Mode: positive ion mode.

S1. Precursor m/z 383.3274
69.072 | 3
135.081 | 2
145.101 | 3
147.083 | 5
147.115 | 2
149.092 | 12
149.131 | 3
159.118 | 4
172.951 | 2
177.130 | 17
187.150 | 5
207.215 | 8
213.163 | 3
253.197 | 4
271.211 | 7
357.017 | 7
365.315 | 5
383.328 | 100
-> Low-mass fragments fit 159.118 C12H15+, 149.092 C5H13N2O3+, 145.101 C11H13+, 135.081 C9H11O+. No formula scored well. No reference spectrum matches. tR 5.6 min.

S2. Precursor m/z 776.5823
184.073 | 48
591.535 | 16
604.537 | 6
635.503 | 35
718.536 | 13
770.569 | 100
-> Tentative composition C42H83NO9P+. Likely class: Glycerophospholipids. Estimated probability 0.61. tR 6.0 min.
Assigned peaks: m/z 184.073 C5H15NO4P+ | m/z 591.535 C38H71O4+ (C4H12NO5P lost) | m/z 635.503 C35H72O7P+ (C7H11NO2 lost) | m/z 718.536 C39H77NO8P+ (C3H6O lost)

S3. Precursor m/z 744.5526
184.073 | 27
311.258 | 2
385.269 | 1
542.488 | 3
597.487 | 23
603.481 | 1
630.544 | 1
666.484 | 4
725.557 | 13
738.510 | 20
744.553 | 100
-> Tentative composition C41H79NO8P+. Likely class: Glycerophospholipids. Estimated probability 0.79. tR 5.9 min.
Assigned peaks: m/z 184.073 C5H15NO4P+ | m/z 311.258 C19H35O3+ | m/z 542.488 C40H62+• | m/z 666.484 C38H69NO6P+ (C3H10O2 lost) | m/z 744.553 C41H79NO8P+ precursor

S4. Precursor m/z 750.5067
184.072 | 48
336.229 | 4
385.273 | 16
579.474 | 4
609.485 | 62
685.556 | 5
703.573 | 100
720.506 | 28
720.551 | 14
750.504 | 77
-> Tentative composition C42H73NO8P+. tR 5.9 min.

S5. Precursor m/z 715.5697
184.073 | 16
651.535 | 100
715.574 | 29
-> Tentatively the lipid SM 35:2;O2 (C40H79N2O6P, [M+H]+). This scan alone may not settle the call. Estimated probability 0.63. tR 5.7 min.
Assigned peaks: m/z 184.073 C5H15NO4P+ | m/z 715.574 C40H80N2O6P+ precursor

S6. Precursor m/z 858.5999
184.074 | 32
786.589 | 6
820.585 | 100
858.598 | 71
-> Ion C50H85NO8P+, likely [M+H]+ of C50H84NO8P; structure open. Likely class: Glycerophospholipids. Estimated probability 0.82. tR 6.4 min.
Assigned peaks: m/z 184.074 C5H15NO4P+ | m/z 820.585 C47H83NO8P+ (C3H2 lost) | m/z 858.598 C50H85NO8P+ precursor

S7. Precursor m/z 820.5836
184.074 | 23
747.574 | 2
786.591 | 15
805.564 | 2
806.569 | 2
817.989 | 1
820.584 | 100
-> Tentative composition C47H83NO8P+. Likely class: Glycerophospholipids. Estimated probability 0.81. tR 6.4 min.
Assigned peaks: m/z 184.074 C5H15NO4P+ | m/z 806.569 C46H81NO8P+ (CH2 lost) | m/z 820.584 C47H83NO8P+ precursor

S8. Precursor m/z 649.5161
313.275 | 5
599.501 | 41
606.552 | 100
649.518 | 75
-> Tentative composition C43H69O4+. This scan alone may not settle the call. tR 6.4 min.

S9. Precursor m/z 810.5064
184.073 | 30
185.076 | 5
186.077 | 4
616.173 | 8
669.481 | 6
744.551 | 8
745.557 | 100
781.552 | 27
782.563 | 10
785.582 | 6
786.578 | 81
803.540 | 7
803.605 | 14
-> Tentative composition C45H74NNaO8P+. Another ion of the same compound would help confirm this. Much of the strong signal is not assigned to this ion. tR 5.9 min.

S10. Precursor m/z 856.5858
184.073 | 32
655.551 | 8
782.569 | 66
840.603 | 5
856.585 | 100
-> Tentative composition C50H83NO8P+. This scan alone may not settle the call. tR 6.0 min.

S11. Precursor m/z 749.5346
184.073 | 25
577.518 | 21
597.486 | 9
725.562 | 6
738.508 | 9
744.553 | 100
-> Tentative composition C40H78O10P+. Much of the strong signal is not assigned to this ion. tR 5.9 min.

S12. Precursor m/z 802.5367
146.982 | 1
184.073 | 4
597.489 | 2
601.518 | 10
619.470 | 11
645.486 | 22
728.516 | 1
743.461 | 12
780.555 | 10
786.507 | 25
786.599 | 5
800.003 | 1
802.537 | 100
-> Probably PC 38:8, C46H76NO8P, as [M+H]+. Estimated probability 0.73. tR 5.5 min.
Assigned peaks: m/z 184.073 C5H15NO4P+ | m/z 601.518 C39H69O4+ | m/z 786.507 C45H73NO8P+ (CH4 lost) | m/z 802.537 C46H77NO8P+ precursor

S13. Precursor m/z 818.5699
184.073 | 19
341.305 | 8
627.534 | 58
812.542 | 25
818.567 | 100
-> Ion C47H81NO8P+, likely [M+H]+ of C47H80NO8P; structure open. This scan alone may not settle the call. Estimated probability 0.75. tR 5.9 min.
Assigned peaks: m/z 184.073 C5H15NO4P+ | m/z 341.305 C21H41O3+ | m/z 627.534 C41H71O4+ (C6H10NO4P lost) | m/z 818.567 C47H81NO8P+ precursor

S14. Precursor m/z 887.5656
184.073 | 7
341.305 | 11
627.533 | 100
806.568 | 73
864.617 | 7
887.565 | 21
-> Ion C47H84O13P+, likely [M+H]+ of C47H83O13P; structure open. Likely class: Glycerophospholipids. This scan alone may not settle the call. Estimated probability 0.86. tR 5.9 min.
Assigned peaks: m/z 341.305 C21H41O3+ | m/z 627.533 C41H71O4+ | m/z 887.565 C47H84O13P+ precursor

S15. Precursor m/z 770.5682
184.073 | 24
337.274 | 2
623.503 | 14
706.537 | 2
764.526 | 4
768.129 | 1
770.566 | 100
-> Tentative composition C43H81NO8P+. Likely class: Glycerophospholipids. Estimated probability 0.81. tR 6.0 min.
Assigned peaks: m/z 184.073 C5H15NO4P+ | m/z 337.274 C21H37O3+ | m/z 706.537 C38H77NO8P+ (C5H4 lost) | m/z 770.566 C43H81NO8P+ precursor

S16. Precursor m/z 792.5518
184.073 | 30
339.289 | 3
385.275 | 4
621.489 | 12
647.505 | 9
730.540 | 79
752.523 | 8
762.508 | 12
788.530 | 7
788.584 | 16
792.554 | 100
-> Tentative composition C45H79NO8P+. tR 5.7 min.

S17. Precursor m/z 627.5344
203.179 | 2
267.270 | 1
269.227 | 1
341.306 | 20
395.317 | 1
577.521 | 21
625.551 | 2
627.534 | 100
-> Ion C41H71O4+, likely [M+H-H2O]+ of C41H72O5; structure open. Estimated probability 0.79. tR 5.8 min.
Assigned peaks: m/z 203.179 C15H23+ | m/z 267.270 C18H35O+ | m/z 269.227 C20H29+ | m/z 341.306 C21H41O3+ | m/z 395.317 C24H43O4+ | m/z 577.521 C37H69O4+ (C4H2 lost) | m/z 627.534 C41H71O4+ precursor

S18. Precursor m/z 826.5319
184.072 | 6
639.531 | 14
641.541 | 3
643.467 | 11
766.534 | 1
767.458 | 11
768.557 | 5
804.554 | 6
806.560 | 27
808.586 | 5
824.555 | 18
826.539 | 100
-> Tentative composition C46H78NNaO8P+. This scan alone may not settle the call. tR 5.7 min.

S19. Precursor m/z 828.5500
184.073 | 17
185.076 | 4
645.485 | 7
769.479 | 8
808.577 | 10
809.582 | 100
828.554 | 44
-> Tentative composition C46H80NNaO8P+. This scan alone may not settle the call. Much of the strong signal is not assigned to this ion. tR 6.2 min.

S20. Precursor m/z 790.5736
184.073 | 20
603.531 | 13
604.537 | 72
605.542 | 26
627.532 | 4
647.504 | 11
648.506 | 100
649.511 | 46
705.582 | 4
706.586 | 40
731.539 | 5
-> Tentatively the lipid PC O-38:7 (C46H81NO7P, [M]+). Estimated probability 0.56. tR 5.8 min.
Assigned peaks: m/z 184.073 C5H15NO4P+ | m/z 731.539 C44H76O6P+ (C2H5NO lost)

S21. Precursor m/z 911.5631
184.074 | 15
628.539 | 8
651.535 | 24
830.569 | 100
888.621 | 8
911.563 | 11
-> Tentative composition C49H84O13P+. This scan alone may not settle the call. tR 5.8 min.

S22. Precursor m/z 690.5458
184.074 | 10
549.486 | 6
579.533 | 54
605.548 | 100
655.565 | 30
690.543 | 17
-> Reads as inorganic or metal-containing ion. Estimated probability 0.65. tR 6.4 min.

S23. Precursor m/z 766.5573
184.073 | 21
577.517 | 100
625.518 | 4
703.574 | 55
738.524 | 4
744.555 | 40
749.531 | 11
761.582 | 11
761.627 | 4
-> Tentative composition C40H81NO10P+. Likely class: Glycerophospholipids. Estimated probability 0.84. tR 5.9 min.
Assigned peaks: m/z 184.073 C5H15NO4P+ | m/z 577.517 C37H69O4+ (C3H12NO6P lost) | m/z 749.531 C40H78O10P+ (NH3 lost)

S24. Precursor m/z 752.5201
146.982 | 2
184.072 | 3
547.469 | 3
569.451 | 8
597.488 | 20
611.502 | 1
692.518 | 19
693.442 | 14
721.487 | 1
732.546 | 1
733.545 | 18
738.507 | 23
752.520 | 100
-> Probably PC 34:5, C42H74NO8P, as [M+H]+. Estimated probability 0.76. tR 5.6 min.
Assigned peaks: m/z 692.518 C41H73O6P+• | m/z 738.507 C41H73NO8P+ (CH2 lost) | m/z 752.520 C42H75NO8P+ precursor

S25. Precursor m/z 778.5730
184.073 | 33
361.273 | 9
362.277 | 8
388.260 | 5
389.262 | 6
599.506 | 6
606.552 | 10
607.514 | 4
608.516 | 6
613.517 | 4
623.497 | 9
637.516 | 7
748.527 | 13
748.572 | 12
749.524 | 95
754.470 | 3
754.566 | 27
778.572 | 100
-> Tentative composition C45H81NO7P+. tR 6.4 min.

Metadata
Sample origin: Rattus norvegicus
Preparation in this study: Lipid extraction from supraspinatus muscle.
Run details: setting: left shoulder; time: 60 days after surgery; material: supraspinatus muscle; health: rotator cuff tear
Project: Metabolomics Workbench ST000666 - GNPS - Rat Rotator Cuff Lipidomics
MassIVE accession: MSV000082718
